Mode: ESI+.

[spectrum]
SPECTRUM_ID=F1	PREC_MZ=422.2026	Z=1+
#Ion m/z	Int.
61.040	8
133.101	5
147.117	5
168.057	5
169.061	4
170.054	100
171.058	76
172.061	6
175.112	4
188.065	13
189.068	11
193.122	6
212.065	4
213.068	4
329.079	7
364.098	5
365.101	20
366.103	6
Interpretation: Ion formula probably C18H32NO10+. A better scan would help confirm this. Some main peaks are unassigned, so the spectrum may be mixed. Retention time: 165 s.

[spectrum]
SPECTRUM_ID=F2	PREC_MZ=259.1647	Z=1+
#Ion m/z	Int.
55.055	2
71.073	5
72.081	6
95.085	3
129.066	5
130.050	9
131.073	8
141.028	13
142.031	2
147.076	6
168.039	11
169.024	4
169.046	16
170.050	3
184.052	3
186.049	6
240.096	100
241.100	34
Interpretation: The ion is C12H23N2O4+. A better scan would help confirm this. Some main peaks are unassigned, so the spectrum may be mixed. Retention time: 161 s.

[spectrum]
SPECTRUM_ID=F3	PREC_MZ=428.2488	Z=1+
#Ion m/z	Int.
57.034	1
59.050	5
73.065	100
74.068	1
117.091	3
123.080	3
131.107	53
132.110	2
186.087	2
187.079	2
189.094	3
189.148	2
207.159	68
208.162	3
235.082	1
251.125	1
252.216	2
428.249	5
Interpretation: Likely formula C18H34O10 ([M+NH4]+, ion C18H38NO10+). A better scan would help confirm this. Retention time: 154 s.
Assigned peaks: 59.050: C3H7O+; 73.065: C4H9O+; 131.107: C7H15O2+; 207.159: C10H23O4+; 428.249: C18H38NO10+ precursor

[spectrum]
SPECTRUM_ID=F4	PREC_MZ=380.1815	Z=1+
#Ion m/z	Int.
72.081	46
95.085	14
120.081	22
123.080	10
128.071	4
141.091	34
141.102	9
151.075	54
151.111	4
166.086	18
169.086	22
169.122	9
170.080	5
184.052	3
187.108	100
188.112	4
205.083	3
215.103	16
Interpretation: Tentatively Asp-Val-Phe, CC(C)C(NC(=O)C(N)CC(=O)O)C(=O)NC(Cc1ccccc1)C(=O)O or a related isomer (C18H25N3O6, [M+H]+). Retention time: 156 s.
Chance of each structure for C18H25N3O6 [M+H]+: Asp-Val-Phe, CC(C)C(NC(=O)C(N)CC(=O)O)C(=O)NC(Cc1ccccc1)C(=O)O (0.29); something else (0.71)
Assigned peaks: 72.081: C4H10N+; 95.085: C7H11+; 120.081: C8H10N+; 123.080: C8H11O+; 128.071: C6H10NO2+; 141.091: C8H13O2+; 141.102: C7H13N2O+; 151.075: C9H11O2+; 166.086: C9H12NO2+; 169.086: C9H13O3+; 169.122: C10H17O2+; 170.080: C8H12NO3+; 187.108: C8H15N2O3+ (C10H11NO3 lost); 215.103: C9H15N2O4+ (C9H11NO2 lost)

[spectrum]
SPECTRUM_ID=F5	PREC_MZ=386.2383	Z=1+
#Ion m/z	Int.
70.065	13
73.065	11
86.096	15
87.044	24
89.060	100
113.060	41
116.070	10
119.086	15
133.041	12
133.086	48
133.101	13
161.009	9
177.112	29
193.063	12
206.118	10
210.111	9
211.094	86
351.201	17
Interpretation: Likely formula C16H32O9 ([M+NH4]+, ion C16H36NO9+). Retention time: 161 s.
Assigned peaks: 73.065: C4H9O+; 87.044: C4H7O2+; 89.060: C4H9O2+; 113.060: C6H9O2+; 119.086: C9H11+; 133.086: C6H13O3+; 133.101: C10H13+; 161.009: C5H5O6+; 177.112: C8H17O4+; 206.118: C12H16NO2+ (C4H20O7 lost); 210.111: C11H16NO3+ (C5H20O6 lost); 351.201: C16H31O8+ (H2O + NH3 lost)

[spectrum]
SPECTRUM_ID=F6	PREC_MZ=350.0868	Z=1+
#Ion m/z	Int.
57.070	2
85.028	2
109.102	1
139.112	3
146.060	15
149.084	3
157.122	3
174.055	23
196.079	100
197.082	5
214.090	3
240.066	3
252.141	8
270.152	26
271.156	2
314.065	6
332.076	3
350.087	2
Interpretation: The ion is C16H16NO8+. A better scan would help confirm this. Some main peaks are unassigned, so the spectrum may be mixed. Retention time: 157 s.

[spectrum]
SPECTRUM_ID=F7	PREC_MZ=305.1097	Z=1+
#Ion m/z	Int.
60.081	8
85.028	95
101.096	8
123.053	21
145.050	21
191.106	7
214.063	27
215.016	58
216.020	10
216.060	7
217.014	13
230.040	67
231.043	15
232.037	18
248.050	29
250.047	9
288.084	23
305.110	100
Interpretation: Ion formula probably C13H18N2NaO5+. A better scan would help confirm this. Retention time: 155 s.

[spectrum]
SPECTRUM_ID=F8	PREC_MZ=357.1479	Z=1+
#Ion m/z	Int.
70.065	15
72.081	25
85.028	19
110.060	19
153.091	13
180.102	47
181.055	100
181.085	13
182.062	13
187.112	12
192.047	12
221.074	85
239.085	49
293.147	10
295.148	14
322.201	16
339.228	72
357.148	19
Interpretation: Low-mass fragments fit 110.060 C6H8NO+, 85.028 C4H5O2+, 72.081 C4H10N+, 70.065 C4H8N+. Retention time: 156 s.

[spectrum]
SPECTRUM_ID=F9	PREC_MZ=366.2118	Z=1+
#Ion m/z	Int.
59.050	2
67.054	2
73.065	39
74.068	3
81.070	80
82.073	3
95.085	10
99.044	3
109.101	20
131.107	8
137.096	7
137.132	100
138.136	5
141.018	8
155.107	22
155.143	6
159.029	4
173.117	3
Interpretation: Likely formula C16H28O8 ([M+NH4]+, ion C16H32NO8+). Retention time: 160 s.
Assigned peaks: 73.065: C4H9O+; 81.070: C6H9+; 95.085: C7H11+; 109.101: C8H13+; 131.107: C7H15O2+; 137.096: C9H13O+; 137.132: C10H17+; 141.018: C6H5O4+; 155.107: C9H15O2+; 155.143: C10H19O+

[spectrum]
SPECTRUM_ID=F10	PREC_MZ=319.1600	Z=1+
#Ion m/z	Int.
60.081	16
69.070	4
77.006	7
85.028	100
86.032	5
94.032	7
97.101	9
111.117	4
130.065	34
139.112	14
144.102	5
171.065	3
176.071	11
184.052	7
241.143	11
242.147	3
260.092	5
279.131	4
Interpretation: Low-mass fragments fit 130.065 C9H8N+, 97.101 C7H13+, 85.028 C4H5O2+, 60.081 C3H10N+. Retention time: 156 s.

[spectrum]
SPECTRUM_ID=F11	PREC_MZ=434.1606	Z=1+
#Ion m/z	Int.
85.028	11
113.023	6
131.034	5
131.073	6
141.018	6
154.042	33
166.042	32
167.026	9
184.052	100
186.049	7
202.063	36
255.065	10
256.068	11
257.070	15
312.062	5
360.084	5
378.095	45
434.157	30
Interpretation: Low-mass fragments fit 113.023 C5H5O3+, 85.028 C4H5O2+. Retention time: 162 s.

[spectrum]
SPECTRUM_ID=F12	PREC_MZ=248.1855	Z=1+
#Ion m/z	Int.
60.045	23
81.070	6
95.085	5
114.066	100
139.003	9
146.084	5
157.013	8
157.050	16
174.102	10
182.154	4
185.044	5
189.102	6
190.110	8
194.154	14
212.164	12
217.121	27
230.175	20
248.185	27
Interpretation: The ion is C12H26NO4+. A better scan would help confirm this. Retention time: 153 s.

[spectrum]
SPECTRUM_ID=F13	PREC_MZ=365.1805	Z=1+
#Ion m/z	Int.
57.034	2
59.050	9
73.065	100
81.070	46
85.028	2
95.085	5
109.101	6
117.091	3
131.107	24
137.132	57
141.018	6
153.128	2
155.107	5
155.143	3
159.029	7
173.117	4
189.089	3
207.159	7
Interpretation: Ion formula probably C16H29O9+. Retention time: 159 s.
Chance of each structure for C16H28O9 [M+H]+: COC(C)COC(=O)C(C)(C)OCCOC(=O)OC(C)COC(C)=O (0.10); something else (0.90)
Assigned peaks: 59.050: C3H7O+; 73.065: C4H9O+; 81.070: C6H9+; 95.085: C7H11+; 109.101: C8H13+; 131.107: C7H15O2+; 137.132: C10H17+; 141.018: C6H5O4+; 155.107: C9H15O2+; 159.029: C6H7O5+; 173.117: C9H17O3+ (C7H12O6 lost); 207.159: C10H23O4+ (C6H6O5 lost)

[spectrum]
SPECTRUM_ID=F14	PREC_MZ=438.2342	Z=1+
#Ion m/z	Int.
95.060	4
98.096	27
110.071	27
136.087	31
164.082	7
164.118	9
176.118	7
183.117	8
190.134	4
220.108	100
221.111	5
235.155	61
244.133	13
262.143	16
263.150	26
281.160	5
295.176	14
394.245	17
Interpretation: Mass differences fit CO2 to 394.245, C8H13NO5 to 235.155. Low-mass fragments fit 136.087 C7H10N3+, 110.071 C5H8N3+, 98.096 C6H12N+. Candidate ion formulas, none certain: C20H32N5O6+ (score 0.20, explains 98%). Retention time: 157 s.

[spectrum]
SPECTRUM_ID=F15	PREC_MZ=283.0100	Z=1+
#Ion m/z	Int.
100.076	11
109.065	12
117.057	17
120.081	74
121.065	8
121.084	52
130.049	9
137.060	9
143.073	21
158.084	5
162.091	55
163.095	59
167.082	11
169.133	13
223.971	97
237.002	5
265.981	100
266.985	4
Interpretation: No annotation. Retention time: 163 s.

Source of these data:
Source: Homo sapiens
Mass spectrometer: Q Exactive
Preparation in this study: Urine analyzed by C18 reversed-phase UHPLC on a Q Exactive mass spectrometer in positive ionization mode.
Material: urine
Clinical group: healthy
Method: C18 RP-UHPLC positive mode, Q Exactive
Dataset: SEED Grants - - Urine
